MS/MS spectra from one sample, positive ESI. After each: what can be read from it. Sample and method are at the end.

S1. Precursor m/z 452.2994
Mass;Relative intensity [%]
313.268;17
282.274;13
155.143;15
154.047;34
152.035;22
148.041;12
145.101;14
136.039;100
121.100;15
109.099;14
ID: Ion formula probably C25H42NO6+. RT 396 s.
Peak assignments: m/z 155.143 C10H19O+ | m/z 145.101 C11H13+ | m/z 136.039 C7H6NO2+ | m/z 121.100 C9H13+

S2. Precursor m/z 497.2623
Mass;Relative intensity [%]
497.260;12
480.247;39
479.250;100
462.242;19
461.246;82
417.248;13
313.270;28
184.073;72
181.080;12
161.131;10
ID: Unassigned. RT 398 s.

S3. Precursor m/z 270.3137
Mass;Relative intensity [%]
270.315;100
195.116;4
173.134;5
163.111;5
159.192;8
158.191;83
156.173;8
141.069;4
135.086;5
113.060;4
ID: Tentative formulas, best first: C18H40N+, score 0.73. Assuming C18H40N+: main product ions: 158.191 C10H24N+, 156.173 C10H22N+. RT 400 s.

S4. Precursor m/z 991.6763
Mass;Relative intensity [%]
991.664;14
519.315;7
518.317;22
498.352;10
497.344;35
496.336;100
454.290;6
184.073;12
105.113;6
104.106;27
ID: Ion formula probably C48H101N2O14P2+. Class: Glycerophospholipids. RT 402 s.
Peak assignments: m/z 991.664 C48H101N2O14P2+ (precursor) | m/z 184.073 C5H15NO4P+ | m/z 104.106 C5H14NO+

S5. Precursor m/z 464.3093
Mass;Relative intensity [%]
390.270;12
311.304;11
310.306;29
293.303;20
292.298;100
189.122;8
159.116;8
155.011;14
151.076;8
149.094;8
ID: A weak lead: LPE O-18:2, C23H46NO6P, [M+H]+. RT 419 s.
Peak assignments: m/z 292.298 C20H38N+ | m/z 159.116 C12H15+

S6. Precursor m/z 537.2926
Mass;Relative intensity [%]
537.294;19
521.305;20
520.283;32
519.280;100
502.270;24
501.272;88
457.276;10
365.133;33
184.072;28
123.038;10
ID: Mass differences fit H2O to 519.280, 2 H2O to 501.272. RT 429 s.

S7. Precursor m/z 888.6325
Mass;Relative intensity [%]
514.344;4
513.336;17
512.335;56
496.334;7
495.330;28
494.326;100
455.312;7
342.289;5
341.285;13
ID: Ion formula probably C54H88NaO8+. The selected precursor is its M+1 isotope peak. RT 440 s.

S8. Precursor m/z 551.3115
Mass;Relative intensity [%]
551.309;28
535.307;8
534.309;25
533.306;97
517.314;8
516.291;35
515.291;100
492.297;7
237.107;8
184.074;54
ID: Mass differences fit 2 H2O to 515.291. RT 447 s.

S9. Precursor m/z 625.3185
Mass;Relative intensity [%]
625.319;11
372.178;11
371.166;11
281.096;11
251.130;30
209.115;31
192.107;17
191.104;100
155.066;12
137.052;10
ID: Not annotated. RT 449 s.

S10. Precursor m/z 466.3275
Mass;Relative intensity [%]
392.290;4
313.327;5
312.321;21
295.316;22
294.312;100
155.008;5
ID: Ion formula C23H49NO6P+; adduct and structure open. This scan alone may not settle the call. RT 450 s.

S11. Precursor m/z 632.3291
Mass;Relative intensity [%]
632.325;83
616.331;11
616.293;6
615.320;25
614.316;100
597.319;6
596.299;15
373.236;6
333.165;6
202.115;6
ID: Tentative formulas, best first: C37H44F2N3O4+, score 0.50. RT 454 s.

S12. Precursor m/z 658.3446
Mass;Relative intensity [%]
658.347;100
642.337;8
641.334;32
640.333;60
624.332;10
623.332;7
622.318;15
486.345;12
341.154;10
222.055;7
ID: Mass differences fit H2O to 640.333. RT 459 s.

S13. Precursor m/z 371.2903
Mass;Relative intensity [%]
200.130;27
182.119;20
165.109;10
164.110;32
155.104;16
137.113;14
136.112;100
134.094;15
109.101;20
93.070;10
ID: Ion formula probably C20H39N2O4+. RT 468 s.
Peak assignments: m/z 200.130 C13H16N2+• | m/z 136.112 C9H14N+ | m/z 109.101 C8H13+ | m/z 93.070 C7H9+

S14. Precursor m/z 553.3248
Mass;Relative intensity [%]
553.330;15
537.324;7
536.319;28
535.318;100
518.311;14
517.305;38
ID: Mass differences fit H2O to 535.318, 2 H2O to 517.305. RT 484 s.

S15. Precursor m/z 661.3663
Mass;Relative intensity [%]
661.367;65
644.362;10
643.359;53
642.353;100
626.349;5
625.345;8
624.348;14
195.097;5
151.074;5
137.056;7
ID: Mass differences fit H2O to 643.359. Tentative formulas, best first: C35H53N2O10+, score 0.60. If right, neutral C35H52N2O10, [M+H]+. Assuming C35H53N2O10+: fragment formulas: 643.359 C35H51N2O9+, 625.345 C35H49N2O8+, 195.097 C6H15N2O5+, 151.074 C9H11O2+, 137.056 C3H9N2O4+. RT 491 s.

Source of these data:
MS platform: Orbitrap Fusion
Run type: blank
Dataset: UC Severity Multiomics MSV000082094
Keywords: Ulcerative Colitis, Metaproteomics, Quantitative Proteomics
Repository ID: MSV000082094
